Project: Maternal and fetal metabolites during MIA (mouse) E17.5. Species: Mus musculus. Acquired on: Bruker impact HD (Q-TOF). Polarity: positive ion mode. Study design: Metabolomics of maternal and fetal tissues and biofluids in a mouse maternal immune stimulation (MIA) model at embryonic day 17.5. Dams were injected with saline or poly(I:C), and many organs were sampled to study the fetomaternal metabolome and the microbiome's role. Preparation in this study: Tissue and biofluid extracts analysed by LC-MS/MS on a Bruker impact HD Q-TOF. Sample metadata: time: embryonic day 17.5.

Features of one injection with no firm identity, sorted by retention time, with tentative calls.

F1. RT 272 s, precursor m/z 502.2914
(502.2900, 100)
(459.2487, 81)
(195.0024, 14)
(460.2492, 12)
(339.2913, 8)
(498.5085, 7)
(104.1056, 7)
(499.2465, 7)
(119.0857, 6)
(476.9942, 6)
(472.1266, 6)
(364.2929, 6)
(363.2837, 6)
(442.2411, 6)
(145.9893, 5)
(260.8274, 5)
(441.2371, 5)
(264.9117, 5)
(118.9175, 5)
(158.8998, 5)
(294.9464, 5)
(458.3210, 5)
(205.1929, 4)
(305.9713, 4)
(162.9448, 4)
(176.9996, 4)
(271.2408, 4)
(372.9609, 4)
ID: Ion formula probably C23H46NNaO7P+.

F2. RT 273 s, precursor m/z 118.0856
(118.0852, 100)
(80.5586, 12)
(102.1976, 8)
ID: Ion formula probably C5H12NO2+. A better scan would help confirm this.

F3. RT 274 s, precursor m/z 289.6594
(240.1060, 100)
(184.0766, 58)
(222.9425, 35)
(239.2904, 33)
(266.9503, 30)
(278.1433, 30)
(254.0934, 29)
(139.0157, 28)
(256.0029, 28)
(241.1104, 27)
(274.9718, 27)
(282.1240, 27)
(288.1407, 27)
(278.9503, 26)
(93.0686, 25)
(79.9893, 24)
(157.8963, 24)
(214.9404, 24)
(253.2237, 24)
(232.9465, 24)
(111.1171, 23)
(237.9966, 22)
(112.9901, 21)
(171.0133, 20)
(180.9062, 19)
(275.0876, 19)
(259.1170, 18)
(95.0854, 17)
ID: No formula scored well. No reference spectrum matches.

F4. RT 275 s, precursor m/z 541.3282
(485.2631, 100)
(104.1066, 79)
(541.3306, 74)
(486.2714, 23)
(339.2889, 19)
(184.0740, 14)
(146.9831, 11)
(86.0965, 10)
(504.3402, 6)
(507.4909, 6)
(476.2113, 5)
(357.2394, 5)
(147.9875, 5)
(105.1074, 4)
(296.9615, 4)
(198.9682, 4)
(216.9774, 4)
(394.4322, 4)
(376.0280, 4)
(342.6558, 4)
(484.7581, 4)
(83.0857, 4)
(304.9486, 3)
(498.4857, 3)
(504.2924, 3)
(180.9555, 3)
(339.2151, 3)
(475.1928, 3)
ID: Neutral losses: C4H8 to 485.2631. Low-mass fragments fit 104.1066 C5H14NO+, 86.0965 C5H12N+. Often a marker: 104.1066 (choline); isomers are possible. No formula scored well. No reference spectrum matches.

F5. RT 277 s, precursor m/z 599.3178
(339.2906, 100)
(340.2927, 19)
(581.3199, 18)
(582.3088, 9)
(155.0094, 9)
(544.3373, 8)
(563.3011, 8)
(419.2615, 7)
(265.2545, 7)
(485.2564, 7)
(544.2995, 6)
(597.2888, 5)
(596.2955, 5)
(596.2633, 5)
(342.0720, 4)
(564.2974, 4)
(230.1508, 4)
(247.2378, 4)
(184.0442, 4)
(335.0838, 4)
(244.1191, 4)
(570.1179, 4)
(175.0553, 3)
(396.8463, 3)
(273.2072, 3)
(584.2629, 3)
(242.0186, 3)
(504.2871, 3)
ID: Ion formula probably C27H52O12P+.

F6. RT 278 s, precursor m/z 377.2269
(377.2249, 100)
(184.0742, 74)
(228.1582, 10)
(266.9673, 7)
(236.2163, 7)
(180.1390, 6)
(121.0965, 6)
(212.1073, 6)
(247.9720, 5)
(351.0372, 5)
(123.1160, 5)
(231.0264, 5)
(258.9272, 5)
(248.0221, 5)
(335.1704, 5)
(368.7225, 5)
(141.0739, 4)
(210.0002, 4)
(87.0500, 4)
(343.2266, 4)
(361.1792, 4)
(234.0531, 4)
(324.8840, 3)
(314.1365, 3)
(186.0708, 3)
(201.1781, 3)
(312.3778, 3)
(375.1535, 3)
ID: Low-mass fragments fit 123.1160 C9H15+, 121.0965 C4H13N2O2+. No formula scored well. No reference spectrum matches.

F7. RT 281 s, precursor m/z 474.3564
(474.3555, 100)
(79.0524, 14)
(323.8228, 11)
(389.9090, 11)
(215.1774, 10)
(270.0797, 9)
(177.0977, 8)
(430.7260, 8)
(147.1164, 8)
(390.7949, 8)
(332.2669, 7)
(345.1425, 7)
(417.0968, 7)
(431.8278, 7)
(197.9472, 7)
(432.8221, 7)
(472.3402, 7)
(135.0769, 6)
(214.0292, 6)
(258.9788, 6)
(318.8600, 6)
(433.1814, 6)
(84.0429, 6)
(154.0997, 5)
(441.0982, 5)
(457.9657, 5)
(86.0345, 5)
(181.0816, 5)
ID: Ion formula probably C29H48NO4+.

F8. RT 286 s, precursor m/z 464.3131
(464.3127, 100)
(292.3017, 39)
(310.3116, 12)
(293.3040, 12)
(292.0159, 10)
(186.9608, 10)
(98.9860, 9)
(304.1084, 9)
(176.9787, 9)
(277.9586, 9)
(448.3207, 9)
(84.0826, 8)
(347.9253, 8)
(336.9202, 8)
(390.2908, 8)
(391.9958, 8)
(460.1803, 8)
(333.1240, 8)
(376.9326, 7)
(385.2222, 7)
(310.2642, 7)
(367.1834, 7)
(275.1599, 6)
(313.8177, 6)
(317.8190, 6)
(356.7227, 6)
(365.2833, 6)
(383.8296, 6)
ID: Ion formula probably C23H47NO6P+. A better scan would help confirm this.

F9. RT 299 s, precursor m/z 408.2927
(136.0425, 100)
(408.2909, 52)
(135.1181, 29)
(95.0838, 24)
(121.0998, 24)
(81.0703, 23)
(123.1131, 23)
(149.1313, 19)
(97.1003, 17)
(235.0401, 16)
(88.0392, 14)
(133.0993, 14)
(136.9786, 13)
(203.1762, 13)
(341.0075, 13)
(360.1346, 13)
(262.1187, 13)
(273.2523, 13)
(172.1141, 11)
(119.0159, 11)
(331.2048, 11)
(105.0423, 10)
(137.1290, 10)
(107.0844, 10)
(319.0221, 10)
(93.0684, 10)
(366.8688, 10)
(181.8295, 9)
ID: Low-mass fragments fit 149.1313 C11H17+, 97.1003 C7H13+, 88.0392 C3H6NO2+, 81.0703 C6H9+. No formula scored well. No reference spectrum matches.

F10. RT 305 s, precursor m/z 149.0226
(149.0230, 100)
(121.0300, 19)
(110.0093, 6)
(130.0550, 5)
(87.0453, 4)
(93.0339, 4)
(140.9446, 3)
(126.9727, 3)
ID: Ion formula probably C8H5O3+. A better scan would help confirm this.

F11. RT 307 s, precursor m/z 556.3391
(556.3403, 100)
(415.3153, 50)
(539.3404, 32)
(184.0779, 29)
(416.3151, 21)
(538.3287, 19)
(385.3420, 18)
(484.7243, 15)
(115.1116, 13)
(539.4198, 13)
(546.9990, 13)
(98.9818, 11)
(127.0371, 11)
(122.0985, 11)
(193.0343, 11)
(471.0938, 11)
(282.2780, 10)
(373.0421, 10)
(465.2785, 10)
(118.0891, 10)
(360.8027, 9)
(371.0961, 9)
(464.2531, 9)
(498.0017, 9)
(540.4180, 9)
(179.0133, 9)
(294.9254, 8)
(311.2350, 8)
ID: Ion formula probably C29H51NO7P+. A better scan would help confirm this.

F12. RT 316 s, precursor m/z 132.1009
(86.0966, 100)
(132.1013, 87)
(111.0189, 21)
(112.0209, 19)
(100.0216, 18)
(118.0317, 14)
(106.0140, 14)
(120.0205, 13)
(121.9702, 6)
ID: Low-mass fragments fit 86.0966 C5H12N+. Often a marker: 86.0966 (leucine or isoleucine immonium); isomers are possible. No formula scored well. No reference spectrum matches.

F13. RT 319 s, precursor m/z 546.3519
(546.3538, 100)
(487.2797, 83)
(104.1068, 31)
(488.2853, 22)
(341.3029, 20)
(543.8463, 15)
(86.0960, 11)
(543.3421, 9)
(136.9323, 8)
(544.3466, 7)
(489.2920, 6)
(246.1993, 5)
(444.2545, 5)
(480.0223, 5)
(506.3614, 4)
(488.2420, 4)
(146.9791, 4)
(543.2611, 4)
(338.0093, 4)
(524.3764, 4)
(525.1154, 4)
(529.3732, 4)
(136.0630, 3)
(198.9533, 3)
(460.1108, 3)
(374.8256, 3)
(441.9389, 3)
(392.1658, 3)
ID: Tentatively the lipid LPC 18:0 (C26H54NO7P, [M+Na]+).
Annotated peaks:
m/z 86.0960 C5H12N+
m/z 104.1068 C5H14NO+
m/z 341.3029 C21H41O3+
m/z 487.2797 C23H45NaO7P+ loss of C3H9N
m/z 489.2920 C23H47NaO7P+ loss of C3H7N
m/z 546.3538 C26H54NNaO7P+ precursor

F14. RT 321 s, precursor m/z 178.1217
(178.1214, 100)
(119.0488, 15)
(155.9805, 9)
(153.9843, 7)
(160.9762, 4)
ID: Ion formula probably C11H16NO+. A better scan would help confirm this.

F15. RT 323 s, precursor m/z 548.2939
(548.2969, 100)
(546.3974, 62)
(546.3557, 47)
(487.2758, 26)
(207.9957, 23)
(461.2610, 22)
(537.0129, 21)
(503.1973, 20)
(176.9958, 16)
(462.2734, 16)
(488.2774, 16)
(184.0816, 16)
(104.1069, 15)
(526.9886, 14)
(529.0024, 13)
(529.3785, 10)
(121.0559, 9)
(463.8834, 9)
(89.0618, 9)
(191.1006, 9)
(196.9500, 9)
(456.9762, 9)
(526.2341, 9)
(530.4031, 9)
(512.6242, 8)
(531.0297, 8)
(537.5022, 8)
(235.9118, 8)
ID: Ion formula C24H48NNaO9P+; adduct and structure open. A better scan would help confirm this.

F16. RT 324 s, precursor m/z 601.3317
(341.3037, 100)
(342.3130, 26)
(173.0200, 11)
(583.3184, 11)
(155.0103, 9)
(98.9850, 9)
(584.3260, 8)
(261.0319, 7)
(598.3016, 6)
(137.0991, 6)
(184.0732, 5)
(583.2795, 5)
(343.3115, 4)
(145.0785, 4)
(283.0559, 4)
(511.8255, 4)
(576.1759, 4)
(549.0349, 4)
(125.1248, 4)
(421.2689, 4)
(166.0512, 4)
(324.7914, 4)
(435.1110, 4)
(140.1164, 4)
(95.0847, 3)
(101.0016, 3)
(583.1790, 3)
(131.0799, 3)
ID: Likely the lipid LPI 18:0 (C27H53O12P, [M+H]+).
Annotated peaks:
m/z 155.0103 C3H8O5P+
m/z 173.0200 C3H10O6P+
m/z 283.0559 C9H16O8P+
m/z 341.3037 C21H41O3+

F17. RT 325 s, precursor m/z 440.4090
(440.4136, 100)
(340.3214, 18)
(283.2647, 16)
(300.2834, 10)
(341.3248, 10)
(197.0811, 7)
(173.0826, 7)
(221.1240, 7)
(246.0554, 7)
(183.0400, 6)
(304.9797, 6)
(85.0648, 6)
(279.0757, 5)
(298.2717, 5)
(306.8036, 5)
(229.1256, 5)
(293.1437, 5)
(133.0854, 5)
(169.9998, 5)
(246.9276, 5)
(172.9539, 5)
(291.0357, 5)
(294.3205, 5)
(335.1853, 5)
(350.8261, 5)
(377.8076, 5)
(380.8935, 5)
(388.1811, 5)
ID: Low-mass fragments fit 133.0854 C6H13O3+, 85.0648 C5H9O+. Often a marker: 133.0854 (polyethylene glycol unit); isomers are possible. No formula scored well. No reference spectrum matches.

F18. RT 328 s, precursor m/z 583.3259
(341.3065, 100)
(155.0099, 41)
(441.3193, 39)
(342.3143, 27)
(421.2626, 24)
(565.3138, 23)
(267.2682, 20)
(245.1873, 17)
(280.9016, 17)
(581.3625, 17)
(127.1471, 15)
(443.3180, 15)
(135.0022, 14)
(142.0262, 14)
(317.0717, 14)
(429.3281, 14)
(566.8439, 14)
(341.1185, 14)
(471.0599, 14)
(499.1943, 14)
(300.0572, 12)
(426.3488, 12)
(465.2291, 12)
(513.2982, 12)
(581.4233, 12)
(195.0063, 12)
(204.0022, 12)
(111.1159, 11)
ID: Ion formula probably C27H52O11P+. A better scan would help confirm this.

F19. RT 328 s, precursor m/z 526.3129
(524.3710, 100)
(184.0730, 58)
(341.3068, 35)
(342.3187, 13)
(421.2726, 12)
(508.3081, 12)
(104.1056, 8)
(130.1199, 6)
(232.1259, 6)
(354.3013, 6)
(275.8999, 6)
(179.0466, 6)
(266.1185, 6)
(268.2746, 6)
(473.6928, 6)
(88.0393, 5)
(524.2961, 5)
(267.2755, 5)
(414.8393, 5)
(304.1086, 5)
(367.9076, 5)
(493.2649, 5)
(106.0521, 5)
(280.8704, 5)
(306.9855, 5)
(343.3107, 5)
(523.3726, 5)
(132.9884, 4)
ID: Ion formula C24H49NO9P+; adduct and structure open. A better scan would help confirm this.
